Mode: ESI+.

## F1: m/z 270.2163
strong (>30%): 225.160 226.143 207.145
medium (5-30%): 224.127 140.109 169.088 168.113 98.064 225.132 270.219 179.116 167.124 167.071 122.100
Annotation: Best ion formula, uncertain: C14H28N3O2+. A better scan would help confirm this. Much of the strong signal is not assigned to this ion. It comes off at 703 s.

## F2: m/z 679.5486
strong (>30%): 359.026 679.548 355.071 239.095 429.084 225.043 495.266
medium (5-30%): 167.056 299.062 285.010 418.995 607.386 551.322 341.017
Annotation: Likely siloxane background ion. It comes off at 613 s.

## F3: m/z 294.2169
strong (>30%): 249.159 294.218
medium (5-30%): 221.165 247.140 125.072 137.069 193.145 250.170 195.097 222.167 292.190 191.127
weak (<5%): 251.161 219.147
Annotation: Losses from the precursor: C2H7N to 249.159. Ranked ion formulas (unconfirmed): C16H28N3O2+ (score 0.15, explains 36%). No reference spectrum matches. It comes off at 681 s.

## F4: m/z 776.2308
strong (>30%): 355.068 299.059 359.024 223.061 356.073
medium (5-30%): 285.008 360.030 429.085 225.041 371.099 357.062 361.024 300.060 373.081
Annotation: Likely siloxane background ion. It comes off at 665 s.

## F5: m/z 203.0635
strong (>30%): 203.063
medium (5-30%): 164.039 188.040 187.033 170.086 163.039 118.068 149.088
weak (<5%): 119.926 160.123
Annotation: Likely formula C11H10N2S ([M+H]+, ion C11H11N2S+). It comes off at 621 s.

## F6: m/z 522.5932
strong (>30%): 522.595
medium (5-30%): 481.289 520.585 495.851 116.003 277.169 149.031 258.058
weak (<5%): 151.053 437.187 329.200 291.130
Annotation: Best ion formula, uncertain: C36H76N+. A better scan would help confirm this. It comes off at 644 s.

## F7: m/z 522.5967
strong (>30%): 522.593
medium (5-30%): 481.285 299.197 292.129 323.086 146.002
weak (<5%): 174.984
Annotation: Best ion formula, uncertain: C36H76N+. It comes off at 647 s.

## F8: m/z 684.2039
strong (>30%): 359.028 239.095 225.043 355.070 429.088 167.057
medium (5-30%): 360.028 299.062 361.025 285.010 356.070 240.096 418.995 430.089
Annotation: Likely siloxane background ion. It comes off at 609 s.

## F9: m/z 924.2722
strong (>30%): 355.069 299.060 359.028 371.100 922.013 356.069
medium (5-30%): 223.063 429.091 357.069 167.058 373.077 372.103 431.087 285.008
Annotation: Likely siloxane background ion. It comes off at 631 s.

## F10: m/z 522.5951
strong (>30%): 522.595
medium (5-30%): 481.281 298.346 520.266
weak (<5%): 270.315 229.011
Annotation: The ion is C36H76N+. It comes off at 652 s.

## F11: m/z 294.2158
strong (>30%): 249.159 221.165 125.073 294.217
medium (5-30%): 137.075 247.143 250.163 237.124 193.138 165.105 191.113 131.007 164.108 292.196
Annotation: Losses from the precursor: C2H7N to 249.159. No confident formula. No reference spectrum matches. It comes off at 650 s.

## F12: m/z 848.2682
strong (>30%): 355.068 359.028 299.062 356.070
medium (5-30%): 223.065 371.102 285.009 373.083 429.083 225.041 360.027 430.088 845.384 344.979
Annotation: Likely siloxane background ion. It comes off at 677 s.

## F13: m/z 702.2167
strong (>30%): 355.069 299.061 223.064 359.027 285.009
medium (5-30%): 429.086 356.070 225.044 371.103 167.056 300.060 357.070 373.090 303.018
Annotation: Likely siloxane background ion. It comes off at 635 s.

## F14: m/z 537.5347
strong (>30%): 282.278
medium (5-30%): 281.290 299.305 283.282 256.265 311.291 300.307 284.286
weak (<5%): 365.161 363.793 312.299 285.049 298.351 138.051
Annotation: Tentatively N-[2-(hexadecanoylamino)ethyl]hexadecanamide, CCCCCCCCCCCCCCCC(=O)NCCNC(=O)CCCCCCCCCCCCCCC or a related isomer (C34H68N2O2, [M+H]+). Likely class: Fatty Acyls. A better scan would help confirm this. It comes off at 625 s.
Candidates for C34H68N2O2 [M+H]+, with the chance of each: N-[2-(hexadecanoylamino)ethyl]hexadecanamide, CCCCCCCCCCCCCCCC(=O)NCCNC(=O)CCCCCCCCCCCCCCC (0.53) | other (0.47)
Peak assignments: m/z 282.278 C18H36NO+ | m/z 299.305 C18H39N2O+

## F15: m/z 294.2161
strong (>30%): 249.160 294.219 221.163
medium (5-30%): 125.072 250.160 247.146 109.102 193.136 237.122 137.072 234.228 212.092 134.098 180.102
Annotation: Ranked ion formulas (unconfirmed): C16H28N3O2+ (score 0.15, explains 41%). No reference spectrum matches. It comes off at 617 s.

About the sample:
Instrument: maXis
Preparation in this study: Supernatant adsorbed on XAD16 resin (4 h shaking), eluted with methanol, freeze-dried, resuspended; UPLC C18 (Kinetex 50x2.1 mm), maXis Q-TOF, ESI positive.
Run type: standard
Method: C18 reversed phase, ESI positive, maXis Q-TOF
Dataset: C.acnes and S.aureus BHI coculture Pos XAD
